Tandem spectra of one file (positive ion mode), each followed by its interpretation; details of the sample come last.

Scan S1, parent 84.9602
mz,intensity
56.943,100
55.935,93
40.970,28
Reads as inorganic or metal-containing ion.

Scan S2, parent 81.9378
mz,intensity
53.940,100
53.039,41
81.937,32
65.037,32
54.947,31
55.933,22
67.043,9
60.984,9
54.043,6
Reads as inorganic or metal-containing ion.

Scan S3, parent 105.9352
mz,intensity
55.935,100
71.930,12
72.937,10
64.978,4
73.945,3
Reads as inorganic or metal-containing ion.

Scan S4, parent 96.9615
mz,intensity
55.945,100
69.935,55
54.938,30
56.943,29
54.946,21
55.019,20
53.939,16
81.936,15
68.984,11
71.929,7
Reads as inorganic or metal-containing ion.

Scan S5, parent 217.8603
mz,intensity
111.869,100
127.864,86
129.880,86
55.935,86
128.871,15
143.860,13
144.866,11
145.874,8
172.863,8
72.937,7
Reads as inorganic or metal-containing ion.

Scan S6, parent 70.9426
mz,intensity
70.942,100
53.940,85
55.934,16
Reads as inorganic or metal-containing ion.

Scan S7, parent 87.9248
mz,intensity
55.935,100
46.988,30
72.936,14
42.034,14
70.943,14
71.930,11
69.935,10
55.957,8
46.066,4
Reads as inorganic or metal-containing ion.

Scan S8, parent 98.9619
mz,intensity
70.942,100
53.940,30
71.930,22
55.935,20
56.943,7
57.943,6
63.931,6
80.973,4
Reads as inorganic or metal-containing ion.

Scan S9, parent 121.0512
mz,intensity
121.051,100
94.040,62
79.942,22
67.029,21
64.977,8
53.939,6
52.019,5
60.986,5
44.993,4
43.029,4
[M+H]+ of C5H4N4; best candidate, uncertain: Purine, c1ncc2nc[nH]c2n1. The call may need more than this one scan.
Chance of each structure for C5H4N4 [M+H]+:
  Purine, c1ncc2nc[nH]c2n1: 55%
  4-aminopyrimidine-5-carbonitrile, N#Cc1cncnc1N: 3%
  something else: 42%
Peak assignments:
  52.019 C3H2N+ loss of C2H3N3
  67.029 C3H3N2+ loss of C2H2N2
  94.040 C4H4N3+ loss of HCN
  121.051 precursor

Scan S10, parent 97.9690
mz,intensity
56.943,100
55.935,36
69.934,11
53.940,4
Reads as inorganic or metal-containing ion.

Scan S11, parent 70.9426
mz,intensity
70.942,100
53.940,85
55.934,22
Reads as inorganic or metal-containing ion. A better scan would help confirm this.

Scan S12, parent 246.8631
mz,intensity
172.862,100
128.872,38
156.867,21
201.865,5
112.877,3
Reads as inorganic or metal-containing ion.

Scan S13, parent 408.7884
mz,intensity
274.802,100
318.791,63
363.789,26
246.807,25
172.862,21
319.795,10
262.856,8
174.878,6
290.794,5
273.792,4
Reads as inorganic or metal-containing ion.

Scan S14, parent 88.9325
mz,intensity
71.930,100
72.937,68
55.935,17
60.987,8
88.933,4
Reads as inorganic or metal-containing ion.

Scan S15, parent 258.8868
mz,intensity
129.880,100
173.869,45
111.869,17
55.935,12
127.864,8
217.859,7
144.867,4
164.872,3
Reads as inorganic or metal-containing ion.

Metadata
Source: Homo sapiens
MS platform: 6545 Q-TOF LC/MS
Study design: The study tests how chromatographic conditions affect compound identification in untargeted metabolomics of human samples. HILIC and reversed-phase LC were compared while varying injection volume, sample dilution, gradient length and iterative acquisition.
Dose: 25 uL injection
Study: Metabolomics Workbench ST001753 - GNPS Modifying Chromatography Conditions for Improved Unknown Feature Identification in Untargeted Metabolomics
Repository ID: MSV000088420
